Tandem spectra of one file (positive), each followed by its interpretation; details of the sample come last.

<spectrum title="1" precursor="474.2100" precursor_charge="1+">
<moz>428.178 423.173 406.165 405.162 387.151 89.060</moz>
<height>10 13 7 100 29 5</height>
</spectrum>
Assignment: Formula candidates: C18H37NO11P+ (89% of fragment height). Observed at 6.2 min.

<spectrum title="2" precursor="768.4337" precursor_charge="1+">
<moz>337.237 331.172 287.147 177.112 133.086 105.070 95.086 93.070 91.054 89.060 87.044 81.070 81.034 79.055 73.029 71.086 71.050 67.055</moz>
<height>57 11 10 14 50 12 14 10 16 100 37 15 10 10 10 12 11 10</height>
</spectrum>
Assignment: Small ions: 105.070 C8H9+, 95.086 C7H11+, 93.070 C7H9+, 91.054 C7H7+, 89.060 C4H9O2+, 87.044 C4H7O2+, 81.070 C6H9+, 81.034 C5H5O+, 79.055 C6H7+, 73.029 C3H5O2+, 71.086 C5H11+, 71.050 C4H7O+, 67.055 C5H7+. Observed at 6.2 min.

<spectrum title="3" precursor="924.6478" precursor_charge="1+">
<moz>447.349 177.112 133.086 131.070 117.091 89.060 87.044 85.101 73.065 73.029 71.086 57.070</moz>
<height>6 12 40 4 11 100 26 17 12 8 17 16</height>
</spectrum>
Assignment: Tentatively CCCCCCCCCCOCCOCCOCCOCCOCCOCCOCCOCCOCCOCCOCCOCCOCCOCCOCCOCCOCCO or a related isomer (C44H90O18, [M+NH4]+). Observed at 6.2 min.
Ranked candidates for C44H90O18 [M+NH4]+: CCCCCCCCCCOCCOCCOCCOCCOCCOCCOCCOCCOCCOCCOCCOCCOCCOCCOCCOCCOCCO: 0.41; not listed: 0.59
Peak assignments: 447.349 = C28H47O4+; 131.070 = C6H11O3+; 117.091 = C6H13O2+; 89.060 = C4H9O2+; 87.044 = C4H7O2+; 85.101 = C6H13+; 73.065 = C4H9O+; 73.029 = C3H5O2+; 71.086 = C5H11+; 57.070 = C4H9+

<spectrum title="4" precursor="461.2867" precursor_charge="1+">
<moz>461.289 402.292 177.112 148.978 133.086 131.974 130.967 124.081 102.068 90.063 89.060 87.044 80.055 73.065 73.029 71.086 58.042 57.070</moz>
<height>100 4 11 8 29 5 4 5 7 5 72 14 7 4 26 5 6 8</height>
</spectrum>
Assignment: Likely formula C22H46O7 ([M+K]+, ion C22H46KO7+). This ion alone may not settle the call. Observed at 6.3 min.
Peak assignments: 461.289 = C22H46KO7+ (precursor); 89.060 = C4H9O2+; 87.044 = C4H7O2+; 73.065 = C4H9O+; 73.029 = C3H5O2+; 71.086 = C5H11+; 57.070 = C4H9+

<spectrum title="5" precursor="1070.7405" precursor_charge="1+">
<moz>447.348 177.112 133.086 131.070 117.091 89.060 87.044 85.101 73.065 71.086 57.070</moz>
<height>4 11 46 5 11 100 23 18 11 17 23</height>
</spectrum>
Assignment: Likely formula C51H104O21 ([M+NH4]+, ion C51H108NO21+). Observed at 6.5 min.
Ranked candidates for C51H104O21 [M+NH4]+: CCCCCCCCCCCOCCOCCOCCOCCOCCOCCOCCOCCOCCOCCOCCOCCOCCOCCOCCOCCOCCOCCOCCOCCO: 0.30; not listed: 0.70
Peak assignments: 447.348 = C28H47O4+; 131.070 = C6H11O3+; 117.091 = C6H13O2+; 89.060 = C4H9O2+; 87.044 = C4H7O2+; 85.101 = C6H13+; 73.065 = C4H9O+; 71.086 = C5H11+; 57.070 = C4H9+

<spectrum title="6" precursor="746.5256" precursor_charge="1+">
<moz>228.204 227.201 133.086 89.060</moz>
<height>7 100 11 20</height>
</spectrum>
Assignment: [M+NH4]+ of C36H72O14; probably CCCCCCCCCCCC(=O)OCCOCCOCCOCCOCCOCCOCCOCCOCCOCCOCCOCCO or a near isomer. Observed at 6.7 min.
Ranked candidates for C36H72O14 [M+NH4]+: CCCCCCCCCCCC(=O)OCCOCCOCCOCCOCCOCCOCCOCCOCCOCCOCCOCCO: 0.71; not listed: 0.29
Peak assignments: 227.201 = C14H27O2+; 89.060 = C4H9O2+

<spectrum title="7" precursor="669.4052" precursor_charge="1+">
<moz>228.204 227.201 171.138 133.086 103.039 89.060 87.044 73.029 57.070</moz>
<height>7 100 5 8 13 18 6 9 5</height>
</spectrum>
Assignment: Best ion formula, uncertain: C32H61O14+. Observed at 6.8 min.
Peak assignments: 227.201 = C14H27O2+; 171.138 = C10H19O2+; 103.039 = C4H7O3+; 89.060 = C4H9O2+; 87.044 = C4H7O2+; 73.029 = C3H5O2+; 57.070 = C4H9+

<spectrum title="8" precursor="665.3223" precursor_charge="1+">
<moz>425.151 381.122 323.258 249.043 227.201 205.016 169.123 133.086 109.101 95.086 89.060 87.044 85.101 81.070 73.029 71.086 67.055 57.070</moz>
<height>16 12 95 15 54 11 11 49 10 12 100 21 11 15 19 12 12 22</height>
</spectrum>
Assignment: Small ions: 169.123 C10H17O2+, 109.101 C8H13+, 95.086 C7H11+, 89.060 C4H9O2+, 87.044 C4H7O2+, 85.101 C6H13+, 81.070 C6H9+, 73.029 C3H5O2+, 71.086 C5H11+, 67.055 C5H7+, 57.070 C4H9+. Observed at 6.8 min.

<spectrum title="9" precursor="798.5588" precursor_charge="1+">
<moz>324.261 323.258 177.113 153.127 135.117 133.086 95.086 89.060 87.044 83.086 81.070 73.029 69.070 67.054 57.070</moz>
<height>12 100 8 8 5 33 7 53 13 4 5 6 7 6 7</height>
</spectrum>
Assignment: Small ions: 95.086 C7H11+, 89.060 C4H9O2+, 87.044 C4H7O2+, 81.070 C6H9+, 73.029 C3H5O2+, 69.070 C5H9+, 67.054 C5H7+, 57.070 C4H9+. Observed at 6.8 min.

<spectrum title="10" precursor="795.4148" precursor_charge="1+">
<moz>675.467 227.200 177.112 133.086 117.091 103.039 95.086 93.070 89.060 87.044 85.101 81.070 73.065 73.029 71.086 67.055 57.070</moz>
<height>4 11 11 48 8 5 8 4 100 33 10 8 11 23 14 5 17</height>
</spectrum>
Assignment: Small ions: 95.086 C7H11+, 89.060 C4H9O2+, 87.044 C4H7O2+, 85.101 C6H13+, 81.070 C6H9+, 73.065 C4H9O+, 73.029 C3H5O2+, 71.086 C5H11+, 67.055 C5H7+, 57.070 C4H9+. Observed at 6.9 min.

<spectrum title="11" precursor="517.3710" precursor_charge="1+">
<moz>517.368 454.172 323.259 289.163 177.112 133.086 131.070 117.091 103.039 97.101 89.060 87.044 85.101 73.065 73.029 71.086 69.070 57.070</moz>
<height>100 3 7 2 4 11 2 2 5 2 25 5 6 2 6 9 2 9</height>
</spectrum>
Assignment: Small ions: 131.070 C6H11O3+, 117.091 C6H13O2+, 103.039 C4H7O3+, 97.101 C7H13+, 89.060 C4H9O2+, 87.044 C4H7O2+, 85.101 C6H13+, 73.065 C4H9O+, 73.029 C3H5O2+, 71.086 C5H11+, 69.070 C5H9+, 57.070 C4H9+. Formula candidates: C28H53O8+ (87% of fragment height). Observed at 6.9 min.

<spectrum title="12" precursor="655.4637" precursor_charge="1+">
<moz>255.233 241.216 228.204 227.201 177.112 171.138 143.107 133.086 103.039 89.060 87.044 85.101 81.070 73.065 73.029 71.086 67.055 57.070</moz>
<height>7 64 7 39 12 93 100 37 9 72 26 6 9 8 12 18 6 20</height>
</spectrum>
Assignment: Formula candidates: C33H67O12+ (97% of fragment height). Top candidate: [M+H]+ of C33H66O12. If C33H67O12+: peaks explained: 255.233 C16H31O2+, 241.216 C15H29O2+, 227.201 C14H27O2+, 171.138 C10H19O2+, 143.107 C8H15O2+, 103.039 C4H7O3+, 89.060 C4H9O2+, 87.044 C4H7O2+, 85.101 C6H13+, 81.070 C6H9+, 73.065 C4H9O+, 73.029 C3H5O2+, 71.086 C5H11+, 67.055 C5H7+, 57.070 C4H9+. Observed at 7.1 min.

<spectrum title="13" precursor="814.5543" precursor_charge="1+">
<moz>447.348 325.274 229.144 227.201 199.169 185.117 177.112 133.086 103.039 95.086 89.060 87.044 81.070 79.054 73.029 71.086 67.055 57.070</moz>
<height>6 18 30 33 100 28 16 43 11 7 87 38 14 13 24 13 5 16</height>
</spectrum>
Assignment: Small ions: 103.039 C4H7O3+, 95.086 C7H11+, 89.060 C4H9O2+, 87.044 C4H7O2+, 81.070 C6H9+, 79.054 C6H7+, 73.029 C3H5O2+, 71.086 C5H11+, 67.055 C5H7+, 57.070 C4H9+. Observed at 7.1 min.

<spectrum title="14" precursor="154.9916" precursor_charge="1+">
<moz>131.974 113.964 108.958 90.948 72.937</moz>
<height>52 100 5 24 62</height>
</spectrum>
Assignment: Reads as inorganic or metal-containing ion. Observed at 7.1 min.

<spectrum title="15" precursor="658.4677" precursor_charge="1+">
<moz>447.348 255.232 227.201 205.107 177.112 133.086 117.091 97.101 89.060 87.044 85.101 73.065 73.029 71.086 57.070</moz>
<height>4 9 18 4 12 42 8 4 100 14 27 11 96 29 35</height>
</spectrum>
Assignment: Small ions: 117.091 C6H13O2+, 89.060 C4H9O2+, 87.044 C4H7O2+, 85.101 C6H13+, 73.065 C4H9O+, 73.029 C3H5O2+, 71.086 C5H11+, 57.070 C4H9+. Observed at 7.2 min.

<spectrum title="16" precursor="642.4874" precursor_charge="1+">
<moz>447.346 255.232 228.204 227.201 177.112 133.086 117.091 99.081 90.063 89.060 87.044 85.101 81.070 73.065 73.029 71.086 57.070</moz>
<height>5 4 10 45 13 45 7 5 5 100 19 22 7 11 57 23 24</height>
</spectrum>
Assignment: Small ions: 117.091 C6H13O2+, 99.081 C6H11O+, 89.060 C4H9O2+, 87.044 C4H7O2+, 85.101 C6H13+, 81.070 C6H9+, 73.065 C4H9O+, 73.029 C3H5O2+, 71.086 C5H11+, 57.070 C4H9+. Observed at 7.2 min.

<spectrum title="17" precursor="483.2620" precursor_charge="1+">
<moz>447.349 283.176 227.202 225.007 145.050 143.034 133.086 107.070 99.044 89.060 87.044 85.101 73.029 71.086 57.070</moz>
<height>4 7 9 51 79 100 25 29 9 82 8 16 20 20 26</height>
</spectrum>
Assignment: Small ions: 107.070 C4H11O3+, 99.044 C5H7O2+, 89.060 C4H9O2+, 87.044 C4H7O2+, 85.101 C6H13+, 73.029 C3H5O2+, 71.086 C5H11+, 57.070 C4H9+. Observed at 7.4 min.

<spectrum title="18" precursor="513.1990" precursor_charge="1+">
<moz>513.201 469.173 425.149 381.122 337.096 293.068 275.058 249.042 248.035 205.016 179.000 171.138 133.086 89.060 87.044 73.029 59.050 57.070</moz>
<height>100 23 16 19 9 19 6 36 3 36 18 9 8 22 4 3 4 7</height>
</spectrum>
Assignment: Small ions: 89.060 C4H9O2+, 87.044 C4H7O2+, 73.029 C3H5O2+, 59.050 C3H7O+, 57.070 C4H9+. Observed at 7.4 min.

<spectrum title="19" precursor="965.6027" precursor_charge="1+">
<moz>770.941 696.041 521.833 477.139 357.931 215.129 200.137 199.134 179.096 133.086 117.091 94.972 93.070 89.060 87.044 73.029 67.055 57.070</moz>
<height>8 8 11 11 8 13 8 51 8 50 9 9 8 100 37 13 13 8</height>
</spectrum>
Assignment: Small ions: 117.091 C6H13O2+, 93.070 C7H9+, 89.060 C4H9O2+, 87.044 C4H7O2+, 73.029 C3H5O2+, 67.055 C5H7+, 57.070 C4H9+. Observed at 7.4 min.

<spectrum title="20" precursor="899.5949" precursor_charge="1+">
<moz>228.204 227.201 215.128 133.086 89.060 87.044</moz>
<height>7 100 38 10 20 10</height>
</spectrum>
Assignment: Best ion formula, uncertain: C45H87O17+. This ion alone may not settle the call. Observed at 7.5 min.
Peak assignments: 227.201 = C14H27O2+; 215.128 = C11H19O4+; 89.060 = C4H9O2+; 87.044 = C4H7O2+

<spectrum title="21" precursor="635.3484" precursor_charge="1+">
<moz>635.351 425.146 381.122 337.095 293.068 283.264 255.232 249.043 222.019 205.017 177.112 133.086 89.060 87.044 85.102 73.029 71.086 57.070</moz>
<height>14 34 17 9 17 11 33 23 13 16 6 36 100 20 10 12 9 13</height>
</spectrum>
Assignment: Small ions: 89.060 C4H9O2+, 87.044 C4H7O2+, 85.102 C6H13+, 73.029 C3H5O2+, 71.086 C5H11+, 57.070 C4H9+. Observed at 7.5 min.

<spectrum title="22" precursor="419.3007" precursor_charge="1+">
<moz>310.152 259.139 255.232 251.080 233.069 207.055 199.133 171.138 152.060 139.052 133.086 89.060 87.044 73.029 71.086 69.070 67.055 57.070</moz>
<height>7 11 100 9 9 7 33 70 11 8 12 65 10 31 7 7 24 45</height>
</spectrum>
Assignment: Likely formula C22H42O7 ([M+H]+, ion C22H43O7+). Observed at 7.6 min.
Ranked candidates for C22H42O7 [M+H]+: CCCCC(CC)C(=O)OCCOCCOCCOC(=O)C(CCO)CCCC (in silico): 0.11; CCCCC(CC)C(=O)OCCOCCOCCOC(=O)C(CC)CCCCO (in silico): 0.03; not listed: 0.86
Peak assignments: 255.232 = C16H31O2+; 199.133 = C11H19O3+; 171.138 = C10H19O2+; 89.060 = C4H9O2+; 87.044 = C4H7O2+; 73.029 = C3H5O2+; 71.086 = C5H11+; 69.070 = C5H9+; 67.055 = C5H7+; 57.070 = C4H9+

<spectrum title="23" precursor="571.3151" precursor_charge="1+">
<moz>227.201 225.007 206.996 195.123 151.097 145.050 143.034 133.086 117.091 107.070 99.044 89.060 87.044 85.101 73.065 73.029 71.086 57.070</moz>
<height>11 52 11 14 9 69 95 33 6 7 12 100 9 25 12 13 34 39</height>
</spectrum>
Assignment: Small ions: 117.091 C6H13O2+, 107.070 C4H11O3+, 99.044 C5H7O2+, 89.060 C4H9O2+, 87.044 C4H7O2+, 85.101 C6H13+, 73.065 C4H9O+, 73.029 C3H5O2+, 71.086 C5H11+, 57.070 C4H9+. Observed at 7.6 min.

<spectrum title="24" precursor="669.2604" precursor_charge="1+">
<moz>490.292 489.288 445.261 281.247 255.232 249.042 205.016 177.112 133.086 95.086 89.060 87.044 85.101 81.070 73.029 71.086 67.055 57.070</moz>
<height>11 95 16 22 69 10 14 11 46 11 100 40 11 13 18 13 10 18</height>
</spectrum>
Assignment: Formula candidates: C29H49O13S2+ (100% of fragment height). Top candidate: [M+H]+ of C29H48O13S2. If C29H49O13S2+: fragment formulas: 489.288 C25H45O7S+, 281.247 C18H33O2+, 255.232 C16H31O2+, 249.042 C9H13O6S+, 205.016 C7H9O5S+, 95.086 C7H11+, 89.060 C4H9O2+, 87.044 C4H7O2+, 85.101 C6H13+, 81.070 C6H9+, 73.029 C3H5O2+, 71.086 C5H11+, 67.055 C5H7+, 57.070 C4H9+. Observed at 7.6 min.

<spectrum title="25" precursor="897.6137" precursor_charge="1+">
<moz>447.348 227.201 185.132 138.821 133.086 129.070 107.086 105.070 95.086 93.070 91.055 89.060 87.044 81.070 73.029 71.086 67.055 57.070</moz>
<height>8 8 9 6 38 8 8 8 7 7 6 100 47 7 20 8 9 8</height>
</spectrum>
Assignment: Small ions: 129.070 C10H9+, 107.086 C8H11+, 105.070 C8H9+, 95.086 C7H11+, 93.070 C7H9+, 91.055 C7H7+, 89.060 C4H9O2+, 87.044 C4H7O2+, 81.070 C6H9+, 73.029 C3H5O2+, 71.086 C5H11+, 67.055 C5H7+, 57.070 C4H9+. Observed at 7.7 min.

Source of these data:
Mass spectrometer: Q Exactive
Study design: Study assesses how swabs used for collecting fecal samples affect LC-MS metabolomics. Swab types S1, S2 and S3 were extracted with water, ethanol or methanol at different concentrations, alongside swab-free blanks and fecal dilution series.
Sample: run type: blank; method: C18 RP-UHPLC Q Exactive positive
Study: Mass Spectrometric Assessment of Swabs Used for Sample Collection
Keywords: Swab, metabolomics, GNPS, feces
Accession: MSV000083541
